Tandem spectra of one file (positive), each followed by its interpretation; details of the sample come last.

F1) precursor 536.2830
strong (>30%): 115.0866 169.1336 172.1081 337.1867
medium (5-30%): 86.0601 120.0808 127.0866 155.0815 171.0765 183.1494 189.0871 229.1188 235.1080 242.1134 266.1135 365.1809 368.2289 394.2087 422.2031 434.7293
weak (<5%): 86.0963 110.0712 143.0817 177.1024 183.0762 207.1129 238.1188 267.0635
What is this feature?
By mass alone: 172.1081 C7H14N3O2+, 171.0765 C7H11N2O3+, 169.1336 C9H17N2O+, 155.0815 C7H11N2O2+, 127.0866 C6H11N2O+, 120.0808 C8H10N+, 115.0866 C5H11N2O+, 86.0601 C4H8NO+. Formula: undetermined. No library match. Elutes at 171 s.

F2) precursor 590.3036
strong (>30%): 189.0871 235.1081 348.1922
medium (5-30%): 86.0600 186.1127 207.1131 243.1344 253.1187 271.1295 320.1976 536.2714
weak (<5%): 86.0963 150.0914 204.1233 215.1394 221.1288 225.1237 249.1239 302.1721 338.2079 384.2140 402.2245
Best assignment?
By mass alone: 86.0600 C4H8NO+. Formula: undetermined. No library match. Elutes at 168 s.

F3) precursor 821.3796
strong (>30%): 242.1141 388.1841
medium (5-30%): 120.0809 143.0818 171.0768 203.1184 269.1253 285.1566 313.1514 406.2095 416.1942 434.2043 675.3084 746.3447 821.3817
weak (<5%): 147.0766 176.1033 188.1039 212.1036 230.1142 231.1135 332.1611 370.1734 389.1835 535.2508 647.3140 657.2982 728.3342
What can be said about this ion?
By mass alone: 171.0768 C7H11N2O3+, 143.0818 C6H11N2O2+, 120.0809 C8H10N+. Formula: undetermined. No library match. Elutes at 170 s.

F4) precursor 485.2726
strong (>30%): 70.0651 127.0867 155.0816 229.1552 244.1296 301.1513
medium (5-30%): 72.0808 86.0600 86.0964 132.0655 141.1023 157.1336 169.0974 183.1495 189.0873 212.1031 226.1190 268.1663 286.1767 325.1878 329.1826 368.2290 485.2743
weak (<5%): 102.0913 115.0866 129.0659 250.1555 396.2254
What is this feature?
Best ion formula, uncertain: C21H37N6O7+. The call may need more than this one scan. Elutes at 174 s.
Candidates for C21H36N6O7 [M+H]+, with the chance of each: 12% CC(NC(=O)C(C)NC(=O)C1CCCN1C(=O)C(CCC(N)=O)NC(=O)C(N)C(C)C)C(=O)O (in silico) | 88% not listed
Peak assignments: m/z 70.0651 C4H8N+ | m/z 72.0808 C4H10N+ | m/z 86.0600 C4H8NO+ | m/z 86.0964 C5H12N+ | m/z 102.0913 C5H12NO+ | m/z 115.0866 C5H11N2O+ | m/z 127.0867 C6H11N2O+ | m/z 129.0659 C5H9N2O2+ | m/z 132.0655 C5H10NO3+ | m/z 141.1023 C7H13N2O+ | m/z 155.0816 C7H11N2O2+ | m/z 157.1336 C8H17N2O+ | m/z 169.0974 C8H13N2O2+ | m/z 183.1495 C10H19N2O+ | m/z 189.0873 C7H13N2O4+ | m/z 212.1031 C9H14N3O3+ | m/z 226.1190 C10H16N3O3+ | m/z 229.1552 C11H21N2O3+ | m/z 244.1296 C10H18N3O4+ | m/z 250.1555 C13H20N3O2+ | m/z 268.1663 C13H22N3O3+ | m/z 286.1767 C13H24N3O4+ (loss of C8H13N3O3) | m/z 301.1513 C12H21N4O5+ (loss of C9H16N2O2) | m/z 325.1878 C15H25N4O4+ (loss of C6H12N2O3) | m/z 329.1826 C14H25N4O5+ (loss of C7H12N2O2) | m/z 368.2290 C17H30N5O4+ (loss of C4H7NO3) | m/z 396.2254 C18H30N5O5+ (loss of C3H7NO2) | m/z 485.2743 C21H37N6O7+ (precursor)

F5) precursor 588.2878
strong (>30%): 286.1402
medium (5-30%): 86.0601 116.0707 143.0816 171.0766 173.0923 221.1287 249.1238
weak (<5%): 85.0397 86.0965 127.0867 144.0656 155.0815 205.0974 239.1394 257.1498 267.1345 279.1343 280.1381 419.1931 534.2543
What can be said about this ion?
By mass alone: 173.0923 C7H13N2O3+, 171.0766 C7H11N2O3+, 143.0816 C6H11N2O2+, 116.0707 C5H10NO2+, 86.0601 C4H8NO+. Tentative formulas, best first: C25H42N5O11+ (score 0.09, explains 100%). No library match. Elutes at 167 s.

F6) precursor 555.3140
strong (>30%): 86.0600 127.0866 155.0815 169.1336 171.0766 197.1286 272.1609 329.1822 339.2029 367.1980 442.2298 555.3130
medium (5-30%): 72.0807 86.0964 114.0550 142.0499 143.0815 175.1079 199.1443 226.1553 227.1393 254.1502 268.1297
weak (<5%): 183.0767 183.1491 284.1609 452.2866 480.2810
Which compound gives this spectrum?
C25H43N6O8+; most likely C25H42N6O8 as [M+H]+. No structure assigned. A better scan would help confirm this. Elutes at 169 s.
Peak assignments: m/z 72.0807 C4H10N+ | m/z 86.0600 C4H8NO+ | m/z 86.0964 C5H12N+ | m/z 114.0550 C5H8NO2+ | m/z 127.0866 C6H11N2O+ | m/z 142.0499 C6H8NO3+ | m/z 143.0815 C6H11N2O2+ | m/z 155.0815 C7H11N2O2+ | m/z 169.1336 C9H17N2O+ | m/z 171.0766 C7H11N2O3+ | m/z 175.1079 C7H15N2O3+ | m/z 197.1286 C10H17N2O2+ | m/z 199.1443 C10H19N2O2+ | m/z 226.1553 C11H20N3O2+ | m/z 227.1393 C11H19N2O3+ | m/z 254.1502 C12H20N3O3+ | m/z 268.1297 C12H18N3O4+ | m/z 272.1609 C12H22N3O4+ | m/z 329.1822 C14H25N4O5+ | m/z 367.1980 C17H27N4O5+ (loss of C8H16N2O3) | m/z 442.2298 C19H32N5O7+ (loss of C6H11NO) | m/z 452.2866 C22H38N5O5+ (loss of C3H5NO3) | m/z 480.2810 C23H38N5O6+ (loss of C2H5NO2) | m/z 555.3130 C25H43N6O8+ (precursor)

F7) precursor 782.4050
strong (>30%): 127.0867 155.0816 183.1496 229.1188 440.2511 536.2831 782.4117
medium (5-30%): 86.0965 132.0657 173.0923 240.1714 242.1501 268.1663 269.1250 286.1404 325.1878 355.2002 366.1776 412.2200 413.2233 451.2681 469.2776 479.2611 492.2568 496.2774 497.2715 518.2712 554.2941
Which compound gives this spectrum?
By mass alone: 173.0923 C7H13N2O3+, 155.0816 C7H11N2O2+, 132.0657 C5H10NO3+, 127.0867 C6H11N2O+, 86.0965 C5H12N+. Formula: undetermined. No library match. Elutes at 173 s.

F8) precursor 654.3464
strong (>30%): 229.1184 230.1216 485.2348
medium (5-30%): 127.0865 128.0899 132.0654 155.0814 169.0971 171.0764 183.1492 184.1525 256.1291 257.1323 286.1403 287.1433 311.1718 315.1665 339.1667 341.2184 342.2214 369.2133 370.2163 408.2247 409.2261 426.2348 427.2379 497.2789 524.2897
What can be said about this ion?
C29H48N7O10+; most likely C29H47N7O10 as [M+H]+. No structure assigned. A better scan would help confirm this. Elutes at 168 s.
Peak assignments: m/z 127.0865 C6H11N2O+ | m/z 132.0654 C5H10NO3+ | m/z 155.0814 C7H11N2O2+ | m/z 169.0971 C8H13N2O2+ | m/z 171.0764 C7H11N2O3+ | m/z 183.1492 C10H19N2O+ | m/z 229.1184 C10H17N2O4+ | m/z 256.1291 C11H18N3O4+ | m/z 257.1323 C20H17+ | m/z 287.1433 C21H19O+ | m/z 311.1718 C14H23N4O4+ | m/z 315.1665 C13H23N4O5+ | m/z 339.1667 C15H23N4O5+ | m/z 342.2214 C25H28N+ | m/z 409.2261 C25H31NO4+• | m/z 485.2348 C20H33N6O8+ (loss of C9H15NO2)

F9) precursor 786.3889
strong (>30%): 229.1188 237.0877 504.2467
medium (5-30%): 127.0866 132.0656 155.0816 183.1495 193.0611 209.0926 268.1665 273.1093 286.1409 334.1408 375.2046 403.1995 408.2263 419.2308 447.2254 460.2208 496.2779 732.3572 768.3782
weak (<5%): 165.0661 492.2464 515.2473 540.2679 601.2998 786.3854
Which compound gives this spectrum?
Mass differences fit H2O to 768.3782, 3 H2O to 732.3572. By mass alone: 155.0816 C7H11N2O2+, 132.0656 C5H10NO3+, 127.0866 C6H11N2O+. Formula: undetermined. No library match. Elutes at 172 s.

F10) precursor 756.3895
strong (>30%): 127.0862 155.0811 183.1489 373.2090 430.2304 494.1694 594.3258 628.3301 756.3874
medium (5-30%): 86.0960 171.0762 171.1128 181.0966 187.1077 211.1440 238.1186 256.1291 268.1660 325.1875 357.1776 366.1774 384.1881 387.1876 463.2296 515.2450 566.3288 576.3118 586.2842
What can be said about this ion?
By mass alone: 171.1128 C8H15N2O2+, 171.0762 C7H11N2O3+, 86.0960 C5H12N+. Possible markers: 86.0960 (leucine or isoleucine immonium). Formula: undetermined. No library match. Elutes at 174 s.

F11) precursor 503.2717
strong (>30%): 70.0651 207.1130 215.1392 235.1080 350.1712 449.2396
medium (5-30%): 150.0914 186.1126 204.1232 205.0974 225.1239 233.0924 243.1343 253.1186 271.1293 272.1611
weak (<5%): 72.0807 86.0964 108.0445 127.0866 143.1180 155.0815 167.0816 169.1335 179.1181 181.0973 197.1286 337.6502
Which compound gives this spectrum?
Mass differences fit 3 H2O to 449.2396. By mass alone: 150.0914 C9H12NO+, 70.0651 C4H8N+. Possible markers: 70.0651 (proline immonium). Tentative formulas, best first: C22H39N4O9+ (score 0.25, explains 100%). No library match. Elutes at 167 s.

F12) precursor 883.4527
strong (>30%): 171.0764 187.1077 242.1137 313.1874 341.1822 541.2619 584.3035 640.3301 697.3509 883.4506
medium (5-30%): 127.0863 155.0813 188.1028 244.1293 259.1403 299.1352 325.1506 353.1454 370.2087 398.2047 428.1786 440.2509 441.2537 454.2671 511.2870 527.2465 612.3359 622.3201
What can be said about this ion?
Best ion formula, uncertain: C38H63N10O14+. Elutes at 173 s.
Peak assignments: m/z 127.0863 C6H11N2O+ | m/z 155.0813 C7H11N2O2+ | m/z 171.0764 C7H11N2O3+ | m/z 187.1077 C8H15N2O3+ | m/z 188.1028 C7H14N3O3+ | m/z 242.1137 C10H16N3O4+ | m/z 244.1293 C10H18N3O4+ | m/z 259.1403 C10H19N4O4+ | m/z 299.1352 C12H19N4O5+ | m/z 697.3509 C30H49N8O11+ (loss of C8H14N2O3) | m/z 883.4506 C38H63N10O14+ (precursor)

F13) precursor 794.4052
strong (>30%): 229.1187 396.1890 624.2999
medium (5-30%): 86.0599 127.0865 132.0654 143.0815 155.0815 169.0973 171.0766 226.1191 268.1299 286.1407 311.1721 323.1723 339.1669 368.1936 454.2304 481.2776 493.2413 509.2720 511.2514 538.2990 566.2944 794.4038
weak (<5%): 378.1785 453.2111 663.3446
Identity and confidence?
Best ion formula, uncertain: C35H56N9O12+. Elutes at 168 s.
Peak assignments: m/z 86.0599 C4H8NO+ | m/z 127.0865 C6H11N2O+ | m/z 132.0654 C5H10NO3+ | m/z 143.0815 C6H11N2O2+ | m/z 155.0815 C7H11N2O2+ | m/z 169.0973 C8H13N2O2+ | m/z 171.0766 C7H11N2O3+ | m/z 226.1191 C10H16N3O3+ | m/z 229.1187 C10H17N2O4+ | m/z 663.3446 C30H47N8O9+ (loss of C5H9NO3) | m/z 794.4038 C35H56N9O12+ (precursor)

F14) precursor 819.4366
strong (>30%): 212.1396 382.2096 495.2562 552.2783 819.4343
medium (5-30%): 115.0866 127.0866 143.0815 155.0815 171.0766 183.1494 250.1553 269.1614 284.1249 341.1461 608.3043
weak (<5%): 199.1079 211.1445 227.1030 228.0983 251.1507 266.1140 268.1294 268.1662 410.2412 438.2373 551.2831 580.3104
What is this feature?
By mass alone: 171.0766 C7H11N2O3+, 155.0815 C7H11N2O2+, 143.0815 C6H11N2O2+, 127.0866 C6H11N2O+, 115.0866 C5H11N2O+. Formula: undetermined. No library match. Elutes at 168 s.

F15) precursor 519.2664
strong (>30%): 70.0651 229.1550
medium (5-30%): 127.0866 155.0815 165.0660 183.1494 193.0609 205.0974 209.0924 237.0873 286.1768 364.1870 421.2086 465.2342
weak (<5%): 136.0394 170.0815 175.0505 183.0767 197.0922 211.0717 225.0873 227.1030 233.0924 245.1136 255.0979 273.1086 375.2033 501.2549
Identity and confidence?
C22H39N4O10+; most likely C22H38N4O10 as [M+H]+. No structure assigned. Elutes at 168 s.
Peak assignments: m/z 70.0651 C4H8N+ | m/z 127.0866 C6H11N2O+ | m/z 155.0815 C7H11N2O2+ | m/z 165.0660 C8H9N2O2+ | m/z 183.1494 C10H19N2O+ | m/z 193.0609 C9H9N2O3+ | m/z 205.0974 C11H13N2O2+ | m/z 209.0924 C10H13N2O3+ | m/z 229.1550 C11H21N2O3+ | m/z 237.0873 C11H13N2O4+ | m/z 273.1086 C11H17N2O6+ | m/z 286.1768 C13H24N3O4+ | m/z 364.1870 C20H28O6+• | m/z 465.2342 C22H33N4O7+ (loss of 3 H2O)

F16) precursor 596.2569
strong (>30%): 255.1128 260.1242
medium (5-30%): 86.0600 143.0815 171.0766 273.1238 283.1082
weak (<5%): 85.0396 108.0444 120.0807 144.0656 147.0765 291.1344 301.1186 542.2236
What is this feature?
By mass alone: 171.0766 C7H11N2O3+, 143.0815 C6H11N2O2+, 86.0600 C4H8NO+. Formula: undetermined. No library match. Elutes at 168 s.

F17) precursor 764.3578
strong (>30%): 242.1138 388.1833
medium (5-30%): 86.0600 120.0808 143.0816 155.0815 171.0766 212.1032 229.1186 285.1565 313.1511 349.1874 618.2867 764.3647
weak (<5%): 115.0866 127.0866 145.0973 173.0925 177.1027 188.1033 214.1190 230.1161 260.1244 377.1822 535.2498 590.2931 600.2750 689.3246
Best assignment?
Best ion formula, uncertain: C33H50N9O12+. Elutes at 170 s.
Peak assignments: m/z 86.0600 C4H8NO+ | m/z 120.0808 C8H10N+ | m/z 127.0866 C6H11N2O+ | m/z 143.0816 C6H11N2O2+ | m/z 145.0973 C6H13N2O2+ | m/z 155.0815 C7H11N2O2+ | m/z 171.0766 C7H11N2O3+ | m/z 173.0925 C7H13N2O3+ | m/z 177.1027 C10H13N2O+ | m/z 188.1033 C7H14N3O3+ | m/z 212.1032 C9H14N3O3+ | m/z 229.1186 C10H17N2O4+ | m/z 242.1138 C10H16N3O4+ | m/z 689.3246 C31H45N8O10+ (loss of C2H5NO2) | m/z 764.3647 C33H50N9O12+ (precursor)

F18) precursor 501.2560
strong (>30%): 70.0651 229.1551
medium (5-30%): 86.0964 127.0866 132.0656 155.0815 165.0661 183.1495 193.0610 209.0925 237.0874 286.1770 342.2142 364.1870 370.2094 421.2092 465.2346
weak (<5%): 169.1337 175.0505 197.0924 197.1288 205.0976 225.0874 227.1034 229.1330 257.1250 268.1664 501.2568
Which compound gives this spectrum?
C22H37N4O9+; most likely C22H36N4O9 as [M+H]+. No structure assigned. Elutes at 169 s.
Peak assignments: m/z 70.0651 C4H8N+ | m/z 86.0964 C5H12N+ | m/z 127.0866 C6H11N2O+ | m/z 132.0656 C5H10NO3+ | m/z 155.0815 C7H11N2O2+ | m/z 165.0661 C8H9N2O2+ | m/z 169.1337 C9H17N2O+ | m/z 183.1495 C10H19N2O+ | m/z 193.0610 C9H9N2O3+ | m/z 205.0976 C11H13N2O2+ | m/z 209.0925 C10H13N2O3+ | m/z 229.1551 C11H21N2O3+ | m/z 237.0874 C11H13N2O4+ | m/z 286.1770 C13H24N3O4+ | m/z 364.1870 C18H26N3O5+ (loss of C4H11NO4) | m/z 421.2092 C20H29N4O6+ (loss of C2H8O3) | m/z 465.2346 C22H33N4O7+ (loss of 2 H2O) | m/z 501.2568 C22H37N4O9+ (precursor)

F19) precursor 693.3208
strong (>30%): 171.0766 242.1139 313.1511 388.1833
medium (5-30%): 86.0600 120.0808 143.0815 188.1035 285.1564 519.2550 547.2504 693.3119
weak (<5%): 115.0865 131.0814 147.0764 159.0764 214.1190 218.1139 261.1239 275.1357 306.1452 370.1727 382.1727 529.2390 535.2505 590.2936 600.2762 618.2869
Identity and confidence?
By mass alone: 171.0766 C7H11N2O3+, 143.0815 C6H11N2O2+, 120.0808 C8H10N+, 86.0600 C4H8NO+. Possible markers: 120.0808 (phenylalanine immonium). Formula: undetermined. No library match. Elutes at 167 s.

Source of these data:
Species: Burkholderia
Acquired on: Orbitrap ID-X
This injection: method: Orbitrap ID-X LC-MS/MS; medium: 2S4G; extract: butanol
Study: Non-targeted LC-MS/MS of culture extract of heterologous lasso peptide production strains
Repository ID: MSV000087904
